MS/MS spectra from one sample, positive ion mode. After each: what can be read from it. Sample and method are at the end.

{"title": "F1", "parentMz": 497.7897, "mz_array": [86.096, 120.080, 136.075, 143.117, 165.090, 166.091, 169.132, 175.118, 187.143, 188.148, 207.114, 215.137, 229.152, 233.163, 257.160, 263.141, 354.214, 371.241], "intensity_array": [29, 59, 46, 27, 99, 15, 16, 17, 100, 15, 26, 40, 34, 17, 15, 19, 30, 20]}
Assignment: Small ions: 143.117 C7H15N2O+, 136.075 C8H10NO+, 86.096 C5H12N+. Possible markers: 136.075 (tyrosine immonium), 86.096 (leucine or isoleucine immonium). Eluted at 3.7 min.

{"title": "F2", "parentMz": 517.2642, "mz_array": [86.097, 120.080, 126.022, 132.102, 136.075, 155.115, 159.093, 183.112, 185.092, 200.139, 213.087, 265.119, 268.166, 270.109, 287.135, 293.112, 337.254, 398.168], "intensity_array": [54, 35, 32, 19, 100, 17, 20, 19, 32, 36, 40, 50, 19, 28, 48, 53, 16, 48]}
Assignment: Small ions: 136.075 C8H10NO+, 132.102 C6H14NO2+, 86.097 C5H12N+. Possible markers: 136.075 (tyrosine immonium), 86.097 (leucine or isoleucine immonium). Eluted at 3.8 min.

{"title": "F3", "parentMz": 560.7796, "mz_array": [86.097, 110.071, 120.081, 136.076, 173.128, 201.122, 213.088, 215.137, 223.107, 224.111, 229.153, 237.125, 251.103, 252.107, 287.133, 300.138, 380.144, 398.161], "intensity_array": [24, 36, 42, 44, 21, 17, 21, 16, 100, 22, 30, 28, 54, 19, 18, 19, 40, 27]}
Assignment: Small ions: 173.128 C8H17N2O2+, 110.071 C5H8N3+. Possible markers: 110.071 (histidine immonium). Eluted at 3.8 min.

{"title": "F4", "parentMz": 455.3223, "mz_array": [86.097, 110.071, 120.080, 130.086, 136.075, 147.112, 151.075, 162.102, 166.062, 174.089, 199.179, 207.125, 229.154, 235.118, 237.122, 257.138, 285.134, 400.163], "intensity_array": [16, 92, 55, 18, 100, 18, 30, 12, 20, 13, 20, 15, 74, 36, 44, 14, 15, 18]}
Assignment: Likely formula C23H42N4O5 ([M+H]+, ion C23H43N4O5+). Class: Polypeptides. A better scan would help confirm this. Confidence 0.88. Eluted at 3.8 min.

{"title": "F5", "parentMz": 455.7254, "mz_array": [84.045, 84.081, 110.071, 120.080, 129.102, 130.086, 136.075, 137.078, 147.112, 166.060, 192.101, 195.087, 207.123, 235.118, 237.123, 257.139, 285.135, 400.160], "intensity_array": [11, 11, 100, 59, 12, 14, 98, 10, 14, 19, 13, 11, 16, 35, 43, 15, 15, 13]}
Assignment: Small ions: 147.112 C6H15N2O2+, 136.075 C8H10NO+, 130.086 C6H12NO2+, 84.045 C4H6NO+. Possible markers: 136.075 (tyrosine immonium). Eluted at 3.8 min.

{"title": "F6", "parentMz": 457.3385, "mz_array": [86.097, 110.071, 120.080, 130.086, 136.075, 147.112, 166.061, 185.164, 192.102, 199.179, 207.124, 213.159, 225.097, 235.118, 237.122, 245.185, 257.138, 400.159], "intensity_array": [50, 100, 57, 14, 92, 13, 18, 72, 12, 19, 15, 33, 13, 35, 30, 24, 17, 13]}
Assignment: Likely formula C23H44N4O5 ([M+H]+, ion C23H45N4O5+). A better scan would help confirm this. Confidence 0.70. Eluted at 3.8 min.

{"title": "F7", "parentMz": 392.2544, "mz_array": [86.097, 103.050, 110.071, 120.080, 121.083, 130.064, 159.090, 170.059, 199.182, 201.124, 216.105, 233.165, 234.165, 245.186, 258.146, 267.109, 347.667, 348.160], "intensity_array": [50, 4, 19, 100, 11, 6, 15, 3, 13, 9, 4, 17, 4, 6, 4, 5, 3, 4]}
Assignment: Fragment formulas: 245.186 C12H25N2O3+, 233.165 C14H21N2O+, 159.090 C10H11N2+, 130.064 C9H8N+, 110.071 C5H8N3+, 86.097 C5H12N+. [M+H]+ of C21H33N3O4; a weak lead is Phe-Leu-Ile, CCC(C)C(NC(=O)C(CC(C)C)NC(=O)C(N)Cc1ccccc1)C(=O)O or something close to it. Class: Polypeptides. Confidence 0.52. Eluted at 3.8 min.

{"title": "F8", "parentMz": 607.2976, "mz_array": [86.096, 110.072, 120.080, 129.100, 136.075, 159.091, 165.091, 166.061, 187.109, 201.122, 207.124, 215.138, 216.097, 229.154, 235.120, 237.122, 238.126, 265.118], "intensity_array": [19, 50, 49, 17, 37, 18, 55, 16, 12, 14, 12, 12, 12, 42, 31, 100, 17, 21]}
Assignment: Small ions: 165.091 C10H13O2+, 159.091 C10H11N2+, 136.075 C8H10NO+, 86.096 C5H12N+. Possible markers: 159.091 (tryptophan immonium), 136.075 (tyrosine immonium), 86.096 (leucine or isoleucine immonium). Eluted at 3.8 min.

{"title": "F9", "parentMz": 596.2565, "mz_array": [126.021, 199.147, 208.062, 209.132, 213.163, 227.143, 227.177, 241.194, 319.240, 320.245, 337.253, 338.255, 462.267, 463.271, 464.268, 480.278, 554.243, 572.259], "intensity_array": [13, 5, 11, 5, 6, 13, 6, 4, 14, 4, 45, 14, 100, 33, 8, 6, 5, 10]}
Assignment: Peaks explained: 462.267 C22H40NO9+, 319.240 C24H31+. [M+H]+ of C26H45NO10S2; a weak lead is 3-Sulfocholyltaurine, CC(CCC(=O)NCCS(=O)(=O)O)C1CCC2C3C(O)CC4CC(OS(=O)(=O)O)CCC4(C)C3CC(O)C12C or something close to it. Class: Steroids and steroid derivatives. Confidence 0.52. Eluted at 3.9 min.
Structure candidates for C26H45NO10S2 [M+H]+, most likely first: 3-Sulfocholyltaurine, CC(CCC(=O)NCCS(=O)(=O)O)C1CCC2C3C(O)CC4CC(OS(=O)(=O)O)CCC4(C)C3CC(O)C12C, p=40%; CC(CCC(=O)NCCS(=O)(=O)O)C1CCC2C3C(OS(=O)(=O)O)CC4CC(O)CCC4(C)C3CC(O)C12C, p=13%; CC(CCC(=O)NCCS(=O)(=O)O)C1CCC2C3C(OS(=O)(=O)O)C(O)C4CC(O)CCC4(C)C3CCC12C, p=6%; other, p=41%

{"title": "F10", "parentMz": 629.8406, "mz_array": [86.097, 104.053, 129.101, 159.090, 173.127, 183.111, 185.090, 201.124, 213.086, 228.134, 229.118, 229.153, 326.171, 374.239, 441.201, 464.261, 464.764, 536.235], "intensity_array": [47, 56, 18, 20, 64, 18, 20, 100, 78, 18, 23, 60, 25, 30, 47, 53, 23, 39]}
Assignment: No annotation. Eluted at 3.9 min.

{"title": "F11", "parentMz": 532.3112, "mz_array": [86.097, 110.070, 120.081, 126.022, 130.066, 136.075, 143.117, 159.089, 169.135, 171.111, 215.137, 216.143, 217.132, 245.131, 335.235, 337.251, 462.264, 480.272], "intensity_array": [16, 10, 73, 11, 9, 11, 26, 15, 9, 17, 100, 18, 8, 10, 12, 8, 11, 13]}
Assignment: Fragments: 335.235 C24H31O+, 245.131 C19H17+, 143.117 C7H15N2O+, 136.075 C8H10NO+, 110.070 C5H8N3+, 86.097 C5H12N+. Tentative composition C27H42N5O6+. Confidence 0.54. Eluted at 3.9 min.

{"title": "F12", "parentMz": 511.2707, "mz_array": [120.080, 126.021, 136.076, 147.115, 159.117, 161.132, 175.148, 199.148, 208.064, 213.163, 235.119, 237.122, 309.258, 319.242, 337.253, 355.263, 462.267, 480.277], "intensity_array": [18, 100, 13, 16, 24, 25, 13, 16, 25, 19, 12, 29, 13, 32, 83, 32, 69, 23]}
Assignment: Small ions: 161.132 C12H17+, 159.117 C12H15+, 136.076 C8H10NO+. Eluted at 3.9 min.

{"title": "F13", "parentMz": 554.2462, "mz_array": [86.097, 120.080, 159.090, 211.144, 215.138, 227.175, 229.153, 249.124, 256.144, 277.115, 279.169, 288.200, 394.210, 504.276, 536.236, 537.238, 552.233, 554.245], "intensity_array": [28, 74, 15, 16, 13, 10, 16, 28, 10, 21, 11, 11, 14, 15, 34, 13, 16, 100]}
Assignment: Unassigned. Eluted at 4.1 min.

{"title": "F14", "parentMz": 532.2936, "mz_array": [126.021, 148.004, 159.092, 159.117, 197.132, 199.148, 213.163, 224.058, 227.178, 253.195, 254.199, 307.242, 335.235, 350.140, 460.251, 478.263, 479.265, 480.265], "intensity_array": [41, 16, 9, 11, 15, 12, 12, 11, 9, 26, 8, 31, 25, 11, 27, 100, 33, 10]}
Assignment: Peaks explained: 460.251 C26H38NO4S+, 307.242 C23H31+, 126.021 C2H8NO3S+. Likely formula C26H45NO8S ([M+H]+, ion C26H46NO8S+). Confidence 0.93. Eluted at 4.1 min.
Structure candidates for C26H45NO8S [M+H]+, most likely first: CC(CC(O)C(=O)NCCS(=O)(=O)O)C1CCC2C3C(O)CC4CC(O)CCC4(C)C3CC(O)C12C, p=45%; CC(CC(O)C(=O)NCCS(=O)(=O)O)C1CC(O)C2C3C(O)CC4CC(O)CCC4(C)C3CCC12C, p=7%; other, p=48%

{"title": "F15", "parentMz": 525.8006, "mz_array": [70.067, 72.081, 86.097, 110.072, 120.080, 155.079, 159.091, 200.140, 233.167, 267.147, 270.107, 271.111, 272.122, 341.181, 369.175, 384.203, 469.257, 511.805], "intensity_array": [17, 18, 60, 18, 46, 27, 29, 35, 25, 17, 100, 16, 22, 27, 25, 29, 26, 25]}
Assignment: Small ions: 159.091 C10H11N2+, 72.081 C4H10N+. Possible markers: 159.091 (tryptophan immonium). Eluted at 4.1 min.

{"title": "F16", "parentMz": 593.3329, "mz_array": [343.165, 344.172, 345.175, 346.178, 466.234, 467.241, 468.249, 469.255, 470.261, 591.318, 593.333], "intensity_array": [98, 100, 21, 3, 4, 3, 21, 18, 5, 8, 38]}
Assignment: Likely formula C33H44N4O6 ([M+H]+, ion C33H45N4O6+). Class: Tetrapyrroles and derivatives. Confidence 0.88. Eluted at 4.2 min.
Structure candidates for C33H44N4O6 [M+H]+, most likely first: CCC1=C(C)C(=O)NC1CC1=NC(=Cc2[nH]c(CC3NC(=O)C(CC)C3C)c(C)c2CCC(=O)O)C(CCC(=O)O)=C1C (in silico), p=12%; CCC=C(C)C(Cc1[nH]c(C=C2N=C(CC3NC(=O)C(C)=C3CC)C(C)=C2CCC(=O)O)c(CCC(=O)O)c1C)NC=O, p=4%; other, p=84%

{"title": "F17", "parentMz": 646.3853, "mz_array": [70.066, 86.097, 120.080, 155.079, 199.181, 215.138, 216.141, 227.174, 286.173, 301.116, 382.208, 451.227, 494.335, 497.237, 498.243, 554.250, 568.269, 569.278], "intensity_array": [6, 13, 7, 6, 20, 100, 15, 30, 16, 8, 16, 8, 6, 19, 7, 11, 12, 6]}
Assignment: Small ions: 86.097 C5H12N+. Eluted at 4.2 min.

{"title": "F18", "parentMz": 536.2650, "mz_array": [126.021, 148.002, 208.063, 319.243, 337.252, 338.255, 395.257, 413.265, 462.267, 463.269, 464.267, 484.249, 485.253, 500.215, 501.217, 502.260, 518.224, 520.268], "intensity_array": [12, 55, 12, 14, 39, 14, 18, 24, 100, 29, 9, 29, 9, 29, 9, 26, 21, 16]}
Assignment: [M+Na]+ of C26H43NO7S; a weak lead is CC(CCC(=O)NCCS(=O)(=O)O)C1CCC2C3C(O)CC4CC(O)CCC4(C)C3CC(=O)C12C or something close to it. Confidence 0.58. Eluted at 4.3 min.

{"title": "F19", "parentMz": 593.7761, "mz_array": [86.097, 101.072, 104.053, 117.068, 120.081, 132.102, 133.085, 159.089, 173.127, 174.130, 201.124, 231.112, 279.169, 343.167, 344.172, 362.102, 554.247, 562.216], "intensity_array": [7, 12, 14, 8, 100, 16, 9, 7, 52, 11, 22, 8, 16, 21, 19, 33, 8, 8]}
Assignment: Small ions: 133.085 C6H13O3+. Eluted at 4.4 min.

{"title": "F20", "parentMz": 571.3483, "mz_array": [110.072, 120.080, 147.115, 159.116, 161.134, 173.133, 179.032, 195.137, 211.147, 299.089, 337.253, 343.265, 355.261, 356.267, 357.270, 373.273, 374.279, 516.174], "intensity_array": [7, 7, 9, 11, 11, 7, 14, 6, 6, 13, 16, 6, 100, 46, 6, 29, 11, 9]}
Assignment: Fragment formulas: 373.273 C24H37O3+, 299.089 C17H15O5+, 211.147 C16H19+, 195.137 C12H19O2+, 173.133 C13H17+, 159.116 C12H15+. Likely formula C30H50O10 ([M+H]+, ion C30H51O10+). Some main peaks are unassigned, so the spectrum may be mixed. Eluted at 4.5 min.

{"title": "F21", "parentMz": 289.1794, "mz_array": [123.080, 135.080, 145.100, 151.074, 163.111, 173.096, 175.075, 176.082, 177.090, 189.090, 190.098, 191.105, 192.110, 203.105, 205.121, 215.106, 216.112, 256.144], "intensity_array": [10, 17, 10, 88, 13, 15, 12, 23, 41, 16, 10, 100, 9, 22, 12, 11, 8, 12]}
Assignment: Main product ions: 191.105 C12H15O2+, 151.074 C9H11O2+. Likely formula C18H24O3 ([M+H]+, ion C18H25O3+). Confidence 0.87. Eluted at 4.5 min.

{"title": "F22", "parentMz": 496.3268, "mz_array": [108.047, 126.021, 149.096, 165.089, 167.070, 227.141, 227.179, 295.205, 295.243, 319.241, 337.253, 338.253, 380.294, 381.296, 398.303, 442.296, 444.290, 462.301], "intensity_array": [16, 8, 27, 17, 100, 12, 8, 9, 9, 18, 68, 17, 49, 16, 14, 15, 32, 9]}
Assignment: Peaks explained: 398.303 C26H40NO2+, 380.294 C26H38NO+, 337.253 C24H33O+, 319.241 C24H31+, 167.070 C9H11O3+, 149.096 C10H13O+. [M+H]+ of C27H45NO7; a weak lead is Ser-CA, CC(CCC(=O)NC(CO)C(=O)O)C1CCC2C3C(O)CC4CC(O)CCC4(C)C3CC(O)C12C or something close to it. Confidence 0.64. Eluted at 4.6 min.

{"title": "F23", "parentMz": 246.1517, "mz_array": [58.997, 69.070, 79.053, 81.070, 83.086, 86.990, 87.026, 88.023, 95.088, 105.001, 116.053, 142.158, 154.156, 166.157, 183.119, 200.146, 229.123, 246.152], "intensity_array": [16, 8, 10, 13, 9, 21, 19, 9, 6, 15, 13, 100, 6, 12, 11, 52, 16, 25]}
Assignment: Mass differences fit CH2O2 to 200.146. Main product ions: 200.146 C11H22NS+, 142.158 C9H20N+. [M+H]+ of C12H23NO2S; best candidate, uncertain: 2-octyl-1,3-thiazolidine-4-carboxylic acid, CCCCCCCCC1NC(C(=O)O)CS1. Confidence 0.62. Eluted at 4.7 min.
Structure candidates for C12H23NO2S [M+H]+, most likely first: 2-octyl-1,3-thiazolidine-4-carboxylic acid, CCCCCCCCC1NC(C(=O)O)CS1, p=62%; CCCCCC=CCCNC(CS)C(=O)O (in silico), p=3%; other, p=35%

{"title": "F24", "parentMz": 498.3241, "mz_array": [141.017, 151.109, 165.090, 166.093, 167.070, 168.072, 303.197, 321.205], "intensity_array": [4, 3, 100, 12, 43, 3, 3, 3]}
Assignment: The ion is C27H48NO5S+. Class: Steroids and steroid derivatives. A better scan would help confirm this. Confidence 0.93. Eluted at 4.7 min.

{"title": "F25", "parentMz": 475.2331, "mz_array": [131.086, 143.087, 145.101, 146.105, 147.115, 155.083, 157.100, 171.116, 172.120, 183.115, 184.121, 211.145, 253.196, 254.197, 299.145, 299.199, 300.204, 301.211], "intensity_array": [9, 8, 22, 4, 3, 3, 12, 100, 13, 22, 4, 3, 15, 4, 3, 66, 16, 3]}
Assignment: Mass differences fit C6H8O6 to 299.199. Small ions: 171.116 C13H15+, 145.101 C11H13+. Eluted at 4.7 min.

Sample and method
Species: Mus musculus
MS platform: impact
Method: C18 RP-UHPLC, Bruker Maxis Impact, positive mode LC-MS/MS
